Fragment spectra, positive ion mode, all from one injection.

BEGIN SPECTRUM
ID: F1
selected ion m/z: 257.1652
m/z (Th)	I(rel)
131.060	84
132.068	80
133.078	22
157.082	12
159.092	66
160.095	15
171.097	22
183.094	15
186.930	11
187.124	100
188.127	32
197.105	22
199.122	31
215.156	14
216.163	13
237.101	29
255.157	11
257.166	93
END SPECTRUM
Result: Tentative composition C16H21N2O+. This scan alone may not settle the call. Elutes at 197 s.
Peak formulas, by exact mass: m/z 131.060 C8H7N2+ | m/z 133.078 C8H9N2+ | m/z 159.092 C10H11N2+ (C6H10O lost) | m/z 187.124 C12H15N2+ (C4H6O lost) | m/z 199.122 C13H15N2+ (C3H6O lost) | m/z 215.156 C14H19N2+ (C2H2O lost) | m/z 257.166 precursor

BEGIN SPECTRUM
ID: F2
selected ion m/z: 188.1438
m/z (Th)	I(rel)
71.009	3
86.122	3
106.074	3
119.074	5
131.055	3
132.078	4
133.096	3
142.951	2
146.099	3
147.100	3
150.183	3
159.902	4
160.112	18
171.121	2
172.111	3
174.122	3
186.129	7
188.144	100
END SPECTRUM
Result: Ion C13H18N+, likely [M+H]+ of C13H17N; structure open. Elutes at 199 s.

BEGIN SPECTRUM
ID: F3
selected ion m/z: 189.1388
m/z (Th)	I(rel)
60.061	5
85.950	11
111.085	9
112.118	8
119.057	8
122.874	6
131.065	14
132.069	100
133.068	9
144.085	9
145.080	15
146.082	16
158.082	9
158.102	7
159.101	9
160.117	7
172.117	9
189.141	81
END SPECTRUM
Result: [M+H]+ of C12H16N2; best candidate, uncertain: 2-pentyl-1H-benzimidazole, CCCCCc1nc2ccccc2[nH]1. This scan alone may not settle the call. Elutes at 205 s.
Possible structures for C12H16N2 [M+H]+ (probability): 51% 2-pentyl-1H-benzimidazole, CCCCCc1nc2ccccc2[nH]1 | 4% 2-(3-methylbutyl)-1H-pyrrolo[2,3-b]pyridine, CC(C)CCc1cc2cccnc2[nH]1 | 45% something else

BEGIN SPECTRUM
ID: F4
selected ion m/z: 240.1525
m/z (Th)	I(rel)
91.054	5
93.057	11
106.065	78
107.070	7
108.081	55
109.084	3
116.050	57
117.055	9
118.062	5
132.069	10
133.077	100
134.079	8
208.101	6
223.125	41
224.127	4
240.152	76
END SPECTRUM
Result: Candidate ion formulas, none certain: C12H22N3S+ (76% of fragment height). If right, neutral C12H21N3S, [M+H]+. Assuming C12H22N3S+: fragments: 223.125 C12H19N2S+, 133.077 C8H9N2+, 116.050 C8H6N+, 108.081 C7H10N+, 106.065 C7H8N+, 91.054 C7H7+. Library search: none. Elutes at 206 s.

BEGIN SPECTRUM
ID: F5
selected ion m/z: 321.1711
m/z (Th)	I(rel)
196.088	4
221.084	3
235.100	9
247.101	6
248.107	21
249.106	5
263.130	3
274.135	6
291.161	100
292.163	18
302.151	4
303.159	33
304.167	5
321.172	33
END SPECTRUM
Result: Reads as metal adduct ion. Elutes at 212 s.

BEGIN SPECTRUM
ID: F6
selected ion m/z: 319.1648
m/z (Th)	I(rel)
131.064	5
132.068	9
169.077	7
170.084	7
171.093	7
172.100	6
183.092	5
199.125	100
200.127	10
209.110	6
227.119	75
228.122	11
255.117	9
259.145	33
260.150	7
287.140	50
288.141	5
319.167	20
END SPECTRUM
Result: Mass differences fit CH4O to 287.140, C2H4O2 to 259.145. No formula scored well. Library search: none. Elutes at 218 s.

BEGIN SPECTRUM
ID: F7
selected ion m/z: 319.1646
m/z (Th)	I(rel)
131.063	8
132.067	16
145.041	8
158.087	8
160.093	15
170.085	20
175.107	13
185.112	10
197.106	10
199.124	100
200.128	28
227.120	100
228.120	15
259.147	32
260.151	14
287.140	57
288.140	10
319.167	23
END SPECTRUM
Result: Mass differences fit CH4O to 287.140, C2H4O2 to 259.147. No formula scored well. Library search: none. Elutes at 219 s.

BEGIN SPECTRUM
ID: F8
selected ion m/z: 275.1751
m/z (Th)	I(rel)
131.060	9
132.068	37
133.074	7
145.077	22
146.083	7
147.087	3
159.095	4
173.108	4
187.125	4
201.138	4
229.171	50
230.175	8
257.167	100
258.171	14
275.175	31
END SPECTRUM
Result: Likely 9-(1H-benzimidazol-2-yl)nonanoic acid, O=C(O)CCCCCCCCc1nc2ccccc2[nH]1 (C16H22N2O2, [M+H]+). Elutes at 222 s.
Possible structures for C16H22N2O2 [M+H]+ (probability): 71% 9-(1H-benzimidazol-2-yl)nonanoic acid, O=C(O)CCCCCCCCc1nc2ccccc2[nH]1 | 29% something else
Peak formulas, by exact mass: m/z 131.060 C8H7N2+ from *Cc1nc2ccccc2[nH]1 | m/z 145.077 C9H9N2+ from *CCc1nc2ccccc2[nH]1 | m/z 229.171 C15H21N2+ (CH2O2 lost) | m/z 257.167 C16H21N2O+ (H2O lost) | m/z 275.175 precursor

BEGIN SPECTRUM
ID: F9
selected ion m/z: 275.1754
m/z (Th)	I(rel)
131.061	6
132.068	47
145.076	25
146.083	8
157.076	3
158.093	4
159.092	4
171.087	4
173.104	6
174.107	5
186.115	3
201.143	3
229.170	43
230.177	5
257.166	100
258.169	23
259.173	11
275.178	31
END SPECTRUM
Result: [M+H]+ of C16H22N2O2; best candidate, uncertain: 9-(1H-benzimidazol-2-yl)nonanoic acid, O=C(O)CCCCCCCCc1nc2ccccc2[nH]1. Elutes at 224 s.
Possible structures for C16H22N2O2 [M+H]+ (probability): 70% 9-(1H-benzimidazol-2-yl)nonanoic acid, O=C(O)CCCCCCCCc1nc2ccccc2[nH]1 | 30% something else
Peak formulas, by exact mass: m/z 131.061 C8H7N2+ | m/z 145.076 C9H9N2+ | m/z 159.092 C10H11N2+ | m/z 229.170 C15H21N2+ (CH2O2 lost) | m/z 257.166 C16H21N2O+ (H2O lost) | m/z 275.178 precursor

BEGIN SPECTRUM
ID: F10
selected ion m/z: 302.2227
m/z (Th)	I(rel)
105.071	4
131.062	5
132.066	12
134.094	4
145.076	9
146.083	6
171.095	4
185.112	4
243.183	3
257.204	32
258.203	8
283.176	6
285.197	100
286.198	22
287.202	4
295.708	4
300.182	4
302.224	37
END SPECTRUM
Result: Mass differences fit NH3 to 285.197, CH3NO to 257.204. Candidate ion formulas, none certain: C18H28N3O+ (43% of fragment height); C16H33NO2P+ (46% of fragment height). If right, neutral C18H27N3O, [M+H]+. Assuming C18H28N3O+: peaks explained: 285.197 C18H25N2O+, 257.204 C17H25N2+, 145.076 C9H9N2+. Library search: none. Elutes at 233 s.

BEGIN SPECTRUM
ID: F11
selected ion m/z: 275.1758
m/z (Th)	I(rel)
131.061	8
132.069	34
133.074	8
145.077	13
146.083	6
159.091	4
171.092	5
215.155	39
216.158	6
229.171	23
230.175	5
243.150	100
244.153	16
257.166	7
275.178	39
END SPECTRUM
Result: Ion C16H23N2O2+, likely [M+H]+ of C16H22N2O2; structure open. Elutes at 234 s.
Peak formulas, by exact mass: m/z 131.061 C8H7N2+ | m/z 145.077 C9H9N2+ | m/z 159.091 C10H11N2+ | m/z 171.092 C11H11N2+ | m/z 215.155 C14H19N2+ (C2H4O2 lost) | m/z 229.171 C15H21N2+ (CH2O2 lost) | m/z 243.150 C15H19N2O+ (CH4O lost) | m/z 257.166 C16H21N2O+ (H2O lost) | m/z 275.178 precursor

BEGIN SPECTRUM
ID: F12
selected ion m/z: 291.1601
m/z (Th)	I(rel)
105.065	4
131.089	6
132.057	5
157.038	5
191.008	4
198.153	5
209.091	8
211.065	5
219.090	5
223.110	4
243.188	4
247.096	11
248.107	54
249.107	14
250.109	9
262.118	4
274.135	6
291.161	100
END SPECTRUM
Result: Ion C18H19N4+, likely [M+H]+ of C18H18N4; structure open. This scan alone may not settle the call. Elutes at 235 s.
Possible structures for C18H18N4 [M+H]+ (probability): 19% spiro[1,3-dihydroimidazo[4,5-b]phenazine-2,1'-cyclohexane], c1ccc2nc3cc4c(cc3nc2c1)NC1(CCCCC1)N4 | 81% something else
Peak formulas, by exact mass: m/z 132.057 C7H6N3+ | m/z 219.090 C15H11N2+ (C3H8N2 lost) | m/z 247.096 C15H11N4+ (C3H8 lost) | m/z 274.135 C18H16N3+ (NH3 lost) | m/z 291.161 precursor

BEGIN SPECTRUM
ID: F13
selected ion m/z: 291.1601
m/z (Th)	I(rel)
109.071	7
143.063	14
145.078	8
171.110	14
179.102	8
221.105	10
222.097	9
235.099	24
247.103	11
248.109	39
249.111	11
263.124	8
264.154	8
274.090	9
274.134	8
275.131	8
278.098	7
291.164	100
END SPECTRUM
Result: Ion formula C18H19N4+; adduct and structure open. This scan alone may not settle the call. Elutes at 236 s.

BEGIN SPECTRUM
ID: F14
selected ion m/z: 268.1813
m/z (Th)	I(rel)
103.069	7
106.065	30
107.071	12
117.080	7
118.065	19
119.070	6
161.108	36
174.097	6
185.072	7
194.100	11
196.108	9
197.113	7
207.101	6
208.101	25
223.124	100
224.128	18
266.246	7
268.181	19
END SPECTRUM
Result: Tentative composition C17H22N3+. Elutes at 248 s.
Possible structures for C17H22N3 [M]+ (probability): 25% Auramine, CN(C)c1ccc(C(N)=C2C=CC(=[N+](C)C)C=C2)cc1 | 75% something else
Peak formulas, by exact mass: m/z 106.065 C7H8N+ | m/z 118.065 C8H8N+ | m/z 161.108 C10H13N2+ | m/z 223.124 C15H15N2+ (C2H7N lost) | m/z 268.181 precursor

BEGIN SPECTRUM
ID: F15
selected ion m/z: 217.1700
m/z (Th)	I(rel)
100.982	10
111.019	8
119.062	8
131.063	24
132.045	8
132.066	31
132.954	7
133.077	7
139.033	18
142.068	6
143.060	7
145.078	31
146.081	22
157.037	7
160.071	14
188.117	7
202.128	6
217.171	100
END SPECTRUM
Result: Tentative composition C14H21N2+. This scan alone may not settle the call. Some main peaks are unassigned, so the spectrum may be mixed. Elutes at 260 s.

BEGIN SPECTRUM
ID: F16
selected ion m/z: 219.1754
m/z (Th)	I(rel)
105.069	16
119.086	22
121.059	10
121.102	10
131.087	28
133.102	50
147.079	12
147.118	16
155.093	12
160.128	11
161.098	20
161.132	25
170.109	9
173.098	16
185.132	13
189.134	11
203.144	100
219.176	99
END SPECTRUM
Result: Tentative composition C15H23O+. Elutes at 263 s.
Peak formulas, by exact mass: m/z 105.069 C8H9+ | m/z 119.086 C9H11+ | m/z 121.102 C9H13+ (C6H10O lost) | m/z 131.087 C10H11+ (C5H12O lost) | m/z 133.102 C10H13+ (C5H10O lost) | m/z 147.079 C10H11O+ (C5H12 lost) | m/z 147.118 C11H15+ (C4H8O lost) | m/z 161.098 C11H13O+ (C4H10 lost) | m/z 161.132 C12H17+ (C3H6O lost) | m/z 185.132 C14H17+ (CH6O lost) | m/z 203.144 C14H19O+ (CH4 lost) | m/z 219.176 precursor

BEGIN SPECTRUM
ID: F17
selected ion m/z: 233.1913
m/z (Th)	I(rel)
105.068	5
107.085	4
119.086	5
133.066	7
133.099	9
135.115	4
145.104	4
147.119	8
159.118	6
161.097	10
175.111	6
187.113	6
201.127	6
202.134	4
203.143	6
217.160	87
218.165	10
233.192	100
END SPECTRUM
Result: Ion C16H25O+, likely [M+H]+ of C16H24O; structure open. Elutes at 269 s.
Possible structures for C16H24O [M+H]+ (probability): 10% 1-(3,5-ditert-butylphenyl)ethanone, CC(=O)c1cc(C(C)(C)C)cc(C(C)(C)C)c1 | 90% something else
Peak formulas, by exact mass: m/z 105.068 C8H9+ | m/z 107.085 C8H11+ | m/z 119.086 C9H11+ | m/z 133.066 C9H9O+ | m/z 135.115 C10H15+ (C6H10O lost) | m/z 147.119 C11H15+ (C5H10O lost) | m/z 159.118 C12H15+ (C4H10O lost) | m/z 161.097 C11H13O+ (C5H12 lost) | m/z 175.111 C12H15O+ (C4H10 lost) | m/z 203.143 C14H19O+ (C2H6 lost) | m/z 217.160 C15H21O+ (CH4 lost) | m/z 233.192 precursor

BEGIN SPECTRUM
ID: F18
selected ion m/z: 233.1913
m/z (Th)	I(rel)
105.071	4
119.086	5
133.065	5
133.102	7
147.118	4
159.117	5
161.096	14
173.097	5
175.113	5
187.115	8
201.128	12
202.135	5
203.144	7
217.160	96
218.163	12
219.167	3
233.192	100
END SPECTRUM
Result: Ion C16H25O+, likely [M+H]+ of C16H24O; structure open. Elutes at 270 s.
Possible structures for C16H24O [M+H]+ (probability): 10% 1-(3,5-ditert-butylphenyl)ethanone, CC(=O)c1cc(C(C)(C)C)cc(C(C)(C)C)c1 | 90% something else
Peak formulas, by exact mass: m/z 119.086 C9H11+ | m/z 133.065 C9H9O+ | m/z 133.102 C10H13+ | m/z 147.118 C11H15+ (C5H10O lost) | m/z 159.117 C12H15+ (C4H10O lost) | m/z 161.096 C11H13O+ (C5H12 lost) | m/z 175.113 C12H15O+ (C4H10 lost) | m/z 203.144 C14H19O+ (C2H6 lost) | m/z 217.160 C15H21O+ (CH4 lost) | m/z 233.192 precursor

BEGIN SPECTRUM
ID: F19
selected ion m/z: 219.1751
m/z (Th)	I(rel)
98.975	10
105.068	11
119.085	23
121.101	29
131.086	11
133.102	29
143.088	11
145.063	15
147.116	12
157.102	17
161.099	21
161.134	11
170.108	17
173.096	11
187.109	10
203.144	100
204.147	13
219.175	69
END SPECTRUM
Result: Tentative composition C15H23O+. This scan alone may not settle the call. Elutes at 274 s.
Peak formulas, by exact mass: m/z 105.068 C8H9+ | m/z 119.085 C9H11+ | m/z 121.101 C9H13+ (C6H10O lost) | m/z 131.086 C10H11+ (C5H12O lost) | m/z 133.102 C10H13+ (C5H10O lost) | m/z 147.116 C11H15+ (C4H8O lost) | m/z 157.102 C12H13+ (C3H10O lost) | m/z 161.134 C12H17+ (C3H6O lost) | m/z 203.144 C14H19O+ (CH4 lost) | m/z 219.175 precursor

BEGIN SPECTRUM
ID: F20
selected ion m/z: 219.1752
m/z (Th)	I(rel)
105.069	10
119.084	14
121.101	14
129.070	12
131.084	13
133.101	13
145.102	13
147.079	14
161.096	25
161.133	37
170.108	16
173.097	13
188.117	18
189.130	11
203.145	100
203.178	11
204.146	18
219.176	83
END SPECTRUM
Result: Tentative composition C15H23O+. Elutes at 275 s.
Peak formulas, by exact mass: m/z 105.069 C8H9+ | m/z 119.084 C9H11+ | m/z 121.101 C9H13+ (C6H10O lost) | m/z 131.084 C10H11+ (C5H12O lost) | m/z 133.101 C10H13+ (C5H10O lost) | m/z 145.102 C11H13+ (C4H10O lost) | m/z 147.079 C10H11O+ (C5H12 lost) | m/z 161.096 C11H13O+ (C4H10 lost) | m/z 161.133 C12H17+ (C3H6O lost) | m/z 203.145 C14H19O+ (CH4 lost) | m/z 219.176 precursor

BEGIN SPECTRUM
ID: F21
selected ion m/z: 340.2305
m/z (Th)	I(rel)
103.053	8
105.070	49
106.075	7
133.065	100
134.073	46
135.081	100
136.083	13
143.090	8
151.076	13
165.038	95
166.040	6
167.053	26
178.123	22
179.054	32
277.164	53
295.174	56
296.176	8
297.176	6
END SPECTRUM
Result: Ion C19H34NO2S+, likely [M+H]+ of C19H33NO2S; structure open. Elutes at 278 s.
Peak formulas, by exact mass: m/z 103.053 C8H7+ | m/z 105.070 C8H9+ | m/z 133.065 C9H9O+ | m/z 135.081 C9H11O+ | m/z 143.090 C8H15S+ | m/z 151.076 C9H11O2+ | m/z 165.038 C9H9OS+ | m/z 167.053 C9H11OS+ | m/z 178.123 C11H16NO+ | m/z 179.054 C10H11OS+ | m/z 277.164 C17H25OS+ (C2H9NO lost) | m/z 295.174 C17H27O2S+ (C2H7N lost)

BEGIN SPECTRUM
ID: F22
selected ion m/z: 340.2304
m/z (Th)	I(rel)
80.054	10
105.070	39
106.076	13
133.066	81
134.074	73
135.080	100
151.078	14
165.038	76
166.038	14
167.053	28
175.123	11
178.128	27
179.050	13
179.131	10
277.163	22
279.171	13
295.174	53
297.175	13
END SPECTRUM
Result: Ion C19H34NO2S+, likely [M+H]+ of C19H33NO2S; structure open. Elutes at 280 s.
Peak formulas, by exact mass: m/z 105.070 C8H9+ | m/z 133.066 C9H9O+ | m/z 135.080 C9H11O+ | m/z 151.078 C6H15O2S+ | m/z 165.038 C9H9OS+ | m/z 167.053 C9H11OS+ | m/z 178.128 C8H20NOS+ | m/z 277.163 C17H25OS+ (C2H9NO lost) | m/z 295.174 C17H27O2S+ (C2H7N lost)

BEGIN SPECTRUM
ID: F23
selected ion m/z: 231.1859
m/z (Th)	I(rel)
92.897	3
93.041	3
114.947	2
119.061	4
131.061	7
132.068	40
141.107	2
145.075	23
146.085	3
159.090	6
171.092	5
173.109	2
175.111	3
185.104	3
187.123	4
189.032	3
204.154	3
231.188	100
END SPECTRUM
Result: [M+H]+ of C15H22N2; best candidate, uncertain: 2-octyl-1H-benzimidazole, CCCCCCCCc1nc2ccccc2[nH]1. Elutes at 283 s.
Possible structures for C15H22N2 [M+H]+ (probability): 64% 2-octyl-1H-benzimidazole, CCCCCCCCc1nc2ccccc2[nH]1 | 36% something else
Peak formulas, by exact mass: m/z 119.061 C7H7N2+ | m/z 131.061 C8H7N2+ | m/z 145.075 C9H9N2+ (C6H14 lost) | m/z 159.090 C10H11N2+ (C5H12 lost) | m/z 173.109 C11H13N2+ (C4H10 lost) | m/z 187.123 C12H15N2+ (C3H8 lost) | m/z 231.188 precursor

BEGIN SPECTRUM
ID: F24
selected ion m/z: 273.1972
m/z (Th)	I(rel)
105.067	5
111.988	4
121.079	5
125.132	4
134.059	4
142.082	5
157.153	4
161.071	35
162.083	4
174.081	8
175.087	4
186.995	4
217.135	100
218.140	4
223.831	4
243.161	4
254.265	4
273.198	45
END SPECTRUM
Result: Mass differences fit C4H8 to 217.135. Candidate ion formulas, none certain: C17H25N2O+ (52% of fragment height); C15H30O2P+ (51% of fragment height). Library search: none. Elutes at 284 s.

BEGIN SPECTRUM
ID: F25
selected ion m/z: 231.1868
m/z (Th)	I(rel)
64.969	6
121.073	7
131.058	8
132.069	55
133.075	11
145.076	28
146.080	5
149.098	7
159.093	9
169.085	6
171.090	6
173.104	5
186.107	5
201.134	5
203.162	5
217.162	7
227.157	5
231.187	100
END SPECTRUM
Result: [M+H]+ of C15H22N2; best candidate, uncertain: 2-octyl-1H-benzimidazole, CCCCCCCCc1nc2ccccc2[nH]1. This scan alone may not settle the call. Elutes at 285 s.
Possible structures for C15H22N2 [M+H]+ (probability): 62% 2-octyl-1H-benzimidazole, CCCCCCCCc1nc2ccccc2[nH]1 | 38% something else
Peak formulas, by exact mass: m/z 133.075 C8H9N2+ (C7H14 lost) | m/z 145.076 C9H9N2+ (C6H14 lost) | m/z 159.093 C10H11N2+ (C5H12 lost) | m/z 231.187 precursor

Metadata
MS platform: impact
Study design: Marine sea surface water and sea spray aerosol samples were collected over a period of weeks in a mesocosm-type study (CAICE). Surface water was extracted on C18 or carbon (CARB) solid-phase filters and compared with aerosol samples by LC-MS.
Extract: carbon solid-phase filter
Material: sea surface water
Method: injection 20 uL
Title: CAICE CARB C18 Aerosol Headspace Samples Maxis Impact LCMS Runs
